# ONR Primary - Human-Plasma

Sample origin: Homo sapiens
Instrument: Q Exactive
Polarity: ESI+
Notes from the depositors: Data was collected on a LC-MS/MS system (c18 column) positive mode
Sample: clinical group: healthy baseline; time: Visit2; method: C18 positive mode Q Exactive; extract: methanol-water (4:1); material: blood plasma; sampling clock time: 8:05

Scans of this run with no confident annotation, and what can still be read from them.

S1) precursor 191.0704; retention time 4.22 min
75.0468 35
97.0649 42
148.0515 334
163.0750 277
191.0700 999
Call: Ion C11H11O3+, likely [M+H]+ of C11H10O3; structure open.
Ranked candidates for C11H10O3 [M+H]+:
4-hydroxy-3,6-dimethyl-1-benzofuran-2-carbaldehyde, Cc1cc(O)c2c(C)c(C=O)oc2c1, p=35%
7-methoxy-3-methyl-1-benzofuran-5-carbaldehyde, COc1cc(C=O)cc2c(C)coc12, p=8%
4-methoxy-2-methyl-1-benzofuran-7-carbaldehyde, COc1ccc(C=O)c2oc(C)cc12, p=6%
none of these, p=51%
Assigned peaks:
191.0700 = precursor
163.0750 = C10H11O2+ loss of CO
148.0515 = C9H8O2+•

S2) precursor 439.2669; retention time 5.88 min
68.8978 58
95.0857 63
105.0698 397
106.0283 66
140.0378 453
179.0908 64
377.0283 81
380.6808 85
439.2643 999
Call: Low-mass fragments fit 106.0283 C6H4NO+, 105.0698 C8H9+, 95.0857 C7H11+.

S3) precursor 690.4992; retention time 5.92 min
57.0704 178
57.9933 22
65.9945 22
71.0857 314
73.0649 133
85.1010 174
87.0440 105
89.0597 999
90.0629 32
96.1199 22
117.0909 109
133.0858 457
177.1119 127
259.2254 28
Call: [M+NH4]+ of C33H68O13; best candidate, uncertain: CCCCCCCCCOCCOCCOCCOCCOCCOCCOCCOCCOCCOCCOCCOCCO. Class: Organooxygen compounds.
Ranked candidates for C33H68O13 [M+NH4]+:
CCCCCCCCCOCCOCCOCCOCCOCCOCCOCCOCCOCCOCCOCCOCCO, p=53%
none of these, p=47%
Assigned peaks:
177.1119 = C8H17O4+
133.0858 = C6H13O3+
117.0909 = C6H13O2+
89.0597 = C4H9O2+
87.0440 = C4H7O2+
85.1010 = C6H13+
73.0649 = C4H9O+
71.0857 = C5H11+
57.0704 = C4H9+

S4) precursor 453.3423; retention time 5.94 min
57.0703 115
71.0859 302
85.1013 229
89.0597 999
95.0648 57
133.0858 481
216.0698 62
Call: [M+H]+ of C23H48O8; best candidate, uncertain: CCCCCCCCCOCCOCCOCCOCCOCCOCCOCCO. Class: Organooxygen compounds.
Ranked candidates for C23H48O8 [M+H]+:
CCCCCCCCCOCCOCCOCCOCCOCCOCCOCCO, p=53%
CC(C)CCCCCCOCCOCCOCCOCCOCCOCCOCCO (in silico), p=3%
none of these, p=44%
Assigned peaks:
133.0858 = C6H13O3+
89.0597 = C4H9O2+
85.1013 = C6H13+
71.0859 = C5H11+
57.0703 = C4H9+

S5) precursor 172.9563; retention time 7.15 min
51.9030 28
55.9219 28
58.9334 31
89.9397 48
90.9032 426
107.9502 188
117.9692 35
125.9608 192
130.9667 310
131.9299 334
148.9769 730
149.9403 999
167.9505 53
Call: Likely inorganic or metal-containing ion.

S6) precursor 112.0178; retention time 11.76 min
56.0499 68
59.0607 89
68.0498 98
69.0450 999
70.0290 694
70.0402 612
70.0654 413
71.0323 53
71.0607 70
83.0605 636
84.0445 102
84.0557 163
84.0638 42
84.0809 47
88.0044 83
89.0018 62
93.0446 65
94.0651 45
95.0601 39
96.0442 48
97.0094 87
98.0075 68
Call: Unknown.
